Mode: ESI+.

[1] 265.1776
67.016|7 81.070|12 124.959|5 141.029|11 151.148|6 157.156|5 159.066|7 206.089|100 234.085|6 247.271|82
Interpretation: Low-mass fragments fit 151.148 C11H19+, 81.070 C6H9+. tR 53 s.

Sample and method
Species: Homo sapiens
Mass spectrometer: LTQ Orbitrap Velos
Run details: time: 24 hours; material: Calu-3 2B4 cells; treatment: mock infection; method: lipidomics, positive mode
Title: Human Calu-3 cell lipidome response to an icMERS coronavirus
